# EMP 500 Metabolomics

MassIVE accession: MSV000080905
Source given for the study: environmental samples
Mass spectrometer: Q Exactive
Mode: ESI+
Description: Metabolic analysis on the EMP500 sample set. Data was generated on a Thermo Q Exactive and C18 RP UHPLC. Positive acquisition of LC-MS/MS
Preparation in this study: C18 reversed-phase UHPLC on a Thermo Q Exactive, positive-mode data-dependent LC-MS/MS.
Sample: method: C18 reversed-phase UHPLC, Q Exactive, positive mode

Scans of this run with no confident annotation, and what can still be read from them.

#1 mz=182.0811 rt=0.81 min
182.0810,702 = precursor
169.0968,87
165.1387,46
165.0662,38
165.0541,102 = C9H9O3+ (loss of NH3)
164.1067,50
164.0704,651 = C9H10NO2+ (loss of H2O)
159.9690,234
154.0862,72 = C8H12NO2+ (loss of CO)
141.9585,193
140.0704,47 = C7H10NO2+ (loss of C2H2O)
139.0754,125 = C8H11O2+ (loss of HNCO)
138.0914,94 = C8H12NO+ (loss of CO2)
137.0705,41
137.0598,240 = C8H9O2+ (loss of CH3NO)
136.0756,571 = C8H10NO+ (loss of CH2O2)
131.9741,434
123.0439,54 = C7H7O2+ (loss of C2H5NO)
122.0599,279 = C7H8NO+ (loss of C2H4O2)
113.9636,999
111.0803,189 = C7H11O+ (loss of C2HNO2)
109.0645,53 = C7H9O+ (loss of C2H3NO2)
108.0807,52 = C7H10N+ (loss of C2H2O3)
98.0600,76 = C5H8NO+ (loss of C4H4O2)
95.0489,47 = C6H7O+ (loss of C3H5NO2)
93.0697,34
90.9476,59
72.9373,103
Annotation: C9H12NO3+; most likely C9H11NO3 as [M+H]+. No structure assigned. Estimated probability 0.82.

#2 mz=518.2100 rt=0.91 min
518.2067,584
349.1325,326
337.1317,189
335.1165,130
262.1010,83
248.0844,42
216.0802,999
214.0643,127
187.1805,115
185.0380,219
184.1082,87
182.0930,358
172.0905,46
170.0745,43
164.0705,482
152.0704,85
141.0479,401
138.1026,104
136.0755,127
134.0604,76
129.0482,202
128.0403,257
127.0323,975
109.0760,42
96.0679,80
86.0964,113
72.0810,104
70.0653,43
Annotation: By mass alone: 152.0704 C8H10NO2+, 138.1026 C7H12N3+, 86.0964 C5H12N+, 72.0810 C4H10N+. Candidate ion formulas, none certain: C29H32N3O4S+ (100% of fragment height).

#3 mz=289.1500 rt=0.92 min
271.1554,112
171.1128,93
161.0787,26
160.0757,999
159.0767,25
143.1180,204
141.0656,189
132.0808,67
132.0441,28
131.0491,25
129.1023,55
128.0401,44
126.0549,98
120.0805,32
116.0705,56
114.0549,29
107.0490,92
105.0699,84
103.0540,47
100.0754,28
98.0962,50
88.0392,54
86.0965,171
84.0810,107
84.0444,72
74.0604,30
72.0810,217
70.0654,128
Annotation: By mass alone: 171.1128 C8H15N2O2+, 143.1180 C7H15N2O+, 141.0656 C6H9N2O2+, 132.0808 C9H10N+, 129.1023 C6H13N2O+, 126.0549 C6H8NO2+, 116.0705 C5H10NO2+, 88.0392 C3H6NO2+, 86.0965 C5H12N+, 84.0810 C5H10N+, 84.0444 C4H6NO+, 72.0810 C4H10N+, 70.0654 C4H8N+. Often a marker: 86.0965 (leucine or isoleucine immonium); isomers are possible. Candidate ion formulas, none certain: C11H21N4O5+ (92% of fragment height).

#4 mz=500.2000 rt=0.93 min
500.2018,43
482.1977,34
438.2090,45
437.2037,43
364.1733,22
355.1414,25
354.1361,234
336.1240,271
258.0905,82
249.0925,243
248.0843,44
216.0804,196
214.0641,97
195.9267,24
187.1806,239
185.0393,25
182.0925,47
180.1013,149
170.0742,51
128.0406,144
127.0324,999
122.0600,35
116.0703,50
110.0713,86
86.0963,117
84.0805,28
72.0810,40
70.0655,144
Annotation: By mass alone: 110.0713 C5H8N3+, 86.0963 C5H12N+, 70.0655 C4H8N+. Candidate ion formulas, none certain: C29H30N3O3S+ (97% of fragment height).

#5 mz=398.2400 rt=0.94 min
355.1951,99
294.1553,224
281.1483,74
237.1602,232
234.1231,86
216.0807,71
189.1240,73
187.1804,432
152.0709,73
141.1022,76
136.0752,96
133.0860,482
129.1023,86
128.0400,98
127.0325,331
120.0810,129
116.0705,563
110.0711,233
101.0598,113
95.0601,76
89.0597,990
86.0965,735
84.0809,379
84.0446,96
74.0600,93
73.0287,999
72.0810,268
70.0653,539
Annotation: By mass alone: 152.0709 C8H10NO2+, 141.1022 C7H13N2O+, 133.0860 C6H13O3+, 129.1023 C6H13N2O+, 120.0810 C8H10N+, 116.0705 C5H10NO2+, 110.0711 C5H8N3+, 101.0598 C5H9O2+, 95.0601 C5H7N2+, 89.0597 C4H9O2+, 86.0965 C5H12N+, 84.0809 C5H10N+, 84.0446 C4H6NO+, 74.0600 C3H8NO+, 73.0287 C3H5O2+, 72.0810 C4H10N+, 70.0653 C4H8N+. Often a marker: 133.0860 (polyethylene glycol unit), 110.0711 (histidine immonium), 89.0597 (polyethylene glycol unit); isomers are possible. Candidate ion formulas, none certain: C18H32N5O5+ (89% of fragment height).

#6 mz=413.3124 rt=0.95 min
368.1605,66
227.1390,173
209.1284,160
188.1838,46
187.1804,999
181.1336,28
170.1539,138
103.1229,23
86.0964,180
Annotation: By mass alone: 170.1539 C10H20NO+, 86.0964 C5H12N+. Often a marker: 86.0964 (leucine or isoleucine immonium); isomers are possible. Candidate ion formulas, none certain: C21H41N4O4+ (87% of fragment height).

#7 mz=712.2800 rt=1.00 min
419.1656,102 = C17H27N2O10+
276.1068,23
204.0868,94 = C8H14NO5+
186.0762,59 = C8H12NO4+
170.0745,24
168.0654,388 = C8H10NO3+
144.0649,26
139.0578,37
138.0549,999 = C7H8NO2+
128.0403,56
127.0324,47
126.0548,155 = C6H8NO2+
98.0598,28
96.0442,38
84.0443,23
Annotation: C28H46N3O18+; most likely C28H45N3O18 as [M+H]+. No structure assigned. Estimated probability 0.74.

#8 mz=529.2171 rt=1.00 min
511.2068,57 = C27H31N2O8+ (loss of H2O)
493.1954,62 = C27H29N2O7+ (loss of 2 H2O)
468.2184,150
467.2173,999 = C26H31N2O6+ (loss of CH2O3)
449.2044,31
397.1505,71 = C19H25O9+ (loss of C8H8N2)
395.1943,100 = C20H29NO7+•
394.1876,408 = C20H28NO7+ (loss of C7H5NO2)
361.1748,76 = C19H25N2O5+ (loss of C8H8O4)
360.1667,63 = C16H26NO8+ (loss of C11H7NO)
351.1913,33
315.1678,60
298.1440,34
291.1687,29
288.1220,76 = C16H18NO4+
273.0859,34
256.0742,37
224.1073,34
187.1806,97 = C10H23N2O+
182.1169,90 = C10H16NO2+
182.0920,75
181.1096,270 = C10H15NO2+•
180.1016,327 = C10H14NO2+
127.0322,87
122.0967,115 = C8H12N+
116.0705,66 = C5H10NO2+
86.0967,56 = C5H12N+
70.0653,106 = C4H8N+
Annotation: Ion formula probably C27H33N2O9+. Estimated probability 0.59.

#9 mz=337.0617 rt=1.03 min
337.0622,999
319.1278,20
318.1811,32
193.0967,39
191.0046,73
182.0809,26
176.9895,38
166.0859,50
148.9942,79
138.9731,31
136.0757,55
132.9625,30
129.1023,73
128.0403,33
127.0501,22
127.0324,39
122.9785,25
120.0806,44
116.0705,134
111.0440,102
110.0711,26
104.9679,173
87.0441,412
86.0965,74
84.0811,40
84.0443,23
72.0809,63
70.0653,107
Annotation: Mass differences fit C6H10O4 to 191.0046. By mass alone: 136.0757 C8H10NO+, 129.1023 C6H13N2O+, 127.0501 C5H7N2O2+, 120.0806 C8H10N+, 116.0705 C5H10NO2+, 111.0440 C6H7O2+, 110.0711 C5H8N3+, 87.0441 C4H7O2+, 86.0965 C5H12N+, 84.0811 C5H10N+, 84.0443 C4H6NO+, 72.0809 C4H10N+, 70.0653 C4H8N+. Often a marker: 86.0965 (leucine or isoleucine immonium), 70.0653 (proline immonium); isomers are possible.

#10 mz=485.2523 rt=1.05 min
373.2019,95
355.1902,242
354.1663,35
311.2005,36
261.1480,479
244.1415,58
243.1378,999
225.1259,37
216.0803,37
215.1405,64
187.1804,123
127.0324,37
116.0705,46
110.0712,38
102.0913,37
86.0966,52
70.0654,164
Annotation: By mass alone: 86.0966 C5H12N+, 70.0654 C4H8N+. Often a marker: 70.0654 (proline immonium); isomers are possible.

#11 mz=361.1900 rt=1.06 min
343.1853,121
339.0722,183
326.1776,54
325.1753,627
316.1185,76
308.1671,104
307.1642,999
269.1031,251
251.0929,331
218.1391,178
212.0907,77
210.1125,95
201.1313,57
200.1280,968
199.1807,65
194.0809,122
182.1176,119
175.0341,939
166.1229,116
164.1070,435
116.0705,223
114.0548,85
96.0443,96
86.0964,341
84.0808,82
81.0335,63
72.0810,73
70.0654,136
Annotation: By mass alone: 166.1229 C10H16NO+, 164.1070 C10H14NO+, 116.0705 C5H10NO2+, 114.0548 C5H8NO2+, 96.0443 C5H6NO+, 86.0964 C5H12N+, 84.0808 C5H10N+, 81.0335 C5H5O+, 72.0810 C4H10N+, 70.0654 C4H8N+. Often a marker: 86.0964 (leucine or isoleucine immonium); isomers are possible.

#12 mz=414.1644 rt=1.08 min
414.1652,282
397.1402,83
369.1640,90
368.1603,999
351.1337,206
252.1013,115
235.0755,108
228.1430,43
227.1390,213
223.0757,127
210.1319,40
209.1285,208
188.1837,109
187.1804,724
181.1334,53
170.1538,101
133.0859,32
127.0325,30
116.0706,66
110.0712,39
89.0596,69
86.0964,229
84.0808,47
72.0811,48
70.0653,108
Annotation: Mass differences fit CH2O2 to 368.1603. Candidate ion formulas, none certain: C21H24N3O6+ (89% of fragment height). The first would be C21H23N3O6 as [M+H]+. Under C21H24N3O6+: fragment formulas: 397.1402 C21H21N2O6+, 368.1603 C20H22N3O4+, 351.1337 C20H19N2O4+, 252.1013 C16H14NO2+, 235.0755 C16H11O2+, 227.1390 C11H19N2O3+, 223.0757 C15H11O2+, 209.1285 C11H17N2O2+, 181.1334 C10H17N2O+, 116.0706 C5H10NO2+, 86.0964 C5H12N+, 84.0808 C5H10N+, 72.0811 C4H10N+, 70.0653 C4H8N+.

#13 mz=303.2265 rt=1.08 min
303.2273,63 = precursor
285.2158,234 = C15H29N2O3+ (loss of H2O)
267.2061,72 = C15H27N2O2+ (loss of 2 H2O)
258.1115,213
241.1909,452 = C13H25N2O2+ (loss of C2H6O2)
188.1841,56
187.1803,931 = C10H23N2O+ (loss of C5H8O3)
186.0914,51
170.1539,155 = C10H20NO+ (loss of C5H11NO3)
168.1381,185 = C10H18NO+ (loss of C5H13NO3)
145.0977,60 = C6H13N2O2+ (loss of C9H18O2)
140.1068,239 = C8H14NO+ (loss of C7H17NO3)
140.0705,197 = C7H10NO2+ (loss of C8H21NO2)
130.0862,46 = C6H12NO2+ (loss of C9H19NO2)
130.0495,56 = C5H8NO3+ (loss of C10H23NO)
129.1019,174 = C6H13N2O+ (loss of C9H18O3)
128.0706,51 = C6H10NO2+ (loss of C9H21NO2)
127.0322,57
118.0862,153 = C5H12NO2+ (loss of C10H19NO2)
116.0704,50 = C5H10NO2+ (loss of C10H21NO2)
114.0552,47 = C5H8NO2+ (loss of C10H23NO2)
100.0757,49 = C5H10NO+
99.0441,96 = C5H7O2+
98.0962,48 = C6H12N+
86.0964,385 = C5H12N+
84.0808,999 = C5H10N+
72.0810,108 = C4H10N+
70.0654,110 = C4H8N+
Annotation: C15H31N2O4+; most likely C15H30N2O4 as [M+H]+. No structure assigned. Estimated probability 0.75.

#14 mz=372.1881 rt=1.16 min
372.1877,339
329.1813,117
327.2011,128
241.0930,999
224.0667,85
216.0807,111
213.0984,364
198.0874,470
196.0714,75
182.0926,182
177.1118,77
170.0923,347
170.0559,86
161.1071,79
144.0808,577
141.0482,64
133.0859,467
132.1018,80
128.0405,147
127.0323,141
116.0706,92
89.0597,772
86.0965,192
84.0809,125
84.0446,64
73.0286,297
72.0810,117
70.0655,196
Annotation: By mass alone: 170.0923 C7H12N3O2+, 170.0559 C6H8N3O3+, 161.1071 C10H13N2+, 144.0808 C10H10N+, 133.0859 C6H13O3+, 132.1018 C6H14NO2+, 116.0706 C5H10NO2+, 89.0597 C4H9O2+, 86.0965 C5H12N+, 84.0809 C5H10N+, 84.0446 C4H6NO+, 73.0286 C3H5O2+, 72.0810 C4H10N+, 70.0655 C4H8N+. Often a marker: 133.0859 (polyethylene glycol unit), 89.0597 (polyethylene glycol unit), 86.0965 (leucine or isoleucine immonium); isomers are possible.

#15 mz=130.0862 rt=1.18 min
130.0861,530 = precursor
125.9608,56
113.9636,230
107.9504,35
107.0008,48
106.9631,47
102.0217,59
97.0076,124
96.0093,108
89.0598,225 = C4H9O2+ (loss of C2H3N)
88.9525,204
87.0442,98 = C4H7O2+ (loss of C2H5N)
87.0041,844
86.0600,57 = C4H8NO+ (loss of C2H4O)
86.0064,30
84.9598,35
84.0808,342 = C5H10N+ (loss of CH2O2)
84.0444,150 = C4H6NO+ (loss of C2H6O)
83.0687,50
83.0491,45 = C5H7O+ (loss of CH5NO)
82.0652,34
77.9988,59
71.0494,83 = C4H7O+ (loss of C2H5NO)
70.0654,999 = C4H8N+ (loss of C2H4O2)
57.0703,35
57.0339,36
56.9652,54
55.0546,43 = C4H7+ (loss of C2H5NO2)
Annotation: Ion formula probably C6H12NO2+. May be an in-source fragment. Estimated probability 0.84.

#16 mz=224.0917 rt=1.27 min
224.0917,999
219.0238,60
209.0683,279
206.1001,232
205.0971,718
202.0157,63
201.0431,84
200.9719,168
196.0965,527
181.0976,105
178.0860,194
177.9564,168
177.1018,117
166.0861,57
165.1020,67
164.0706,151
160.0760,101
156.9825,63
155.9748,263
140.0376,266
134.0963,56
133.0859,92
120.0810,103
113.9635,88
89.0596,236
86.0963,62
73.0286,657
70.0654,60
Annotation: Ion formula probably C11H14NO4+.

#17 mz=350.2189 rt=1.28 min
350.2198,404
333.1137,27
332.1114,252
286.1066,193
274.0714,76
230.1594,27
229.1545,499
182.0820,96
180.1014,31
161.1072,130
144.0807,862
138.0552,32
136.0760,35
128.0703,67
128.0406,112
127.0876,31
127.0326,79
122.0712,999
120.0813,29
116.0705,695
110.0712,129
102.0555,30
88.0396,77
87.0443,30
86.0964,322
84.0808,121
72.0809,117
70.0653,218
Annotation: By mass alone: 161.1072 C10H13N2+, 144.0807 C10H10N+, 122.0712 C6H8N3+, 116.0705 C5H10NO2+, 110.0712 C5H8N3+, 88.0396 C3H6NO2+, 86.0964 C5H12N+, 84.0808 C5H10N+, 72.0809 C4H10N+, 70.0653 C4H8N+. Often a marker: 86.0964 (leucine or isoleucine immonium), 70.0653 (proline immonium); isomers are possible. Candidate ion formulas, none certain: C17H28N5O3+ (80% of fragment height).

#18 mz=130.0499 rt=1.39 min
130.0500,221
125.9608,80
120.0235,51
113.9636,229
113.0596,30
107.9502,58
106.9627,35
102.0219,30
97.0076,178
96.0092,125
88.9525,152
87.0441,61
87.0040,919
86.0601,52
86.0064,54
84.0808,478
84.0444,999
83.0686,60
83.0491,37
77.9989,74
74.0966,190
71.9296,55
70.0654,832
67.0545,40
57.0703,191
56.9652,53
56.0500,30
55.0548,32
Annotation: Ion formula C5H8NO3+; adduct and structure open.

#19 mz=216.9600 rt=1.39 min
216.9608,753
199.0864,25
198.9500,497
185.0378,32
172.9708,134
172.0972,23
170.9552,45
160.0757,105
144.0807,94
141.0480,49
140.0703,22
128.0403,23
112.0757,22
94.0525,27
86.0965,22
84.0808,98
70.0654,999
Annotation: Ion formula probably C6H6BrN2O2+. A better scan would help confirm this.
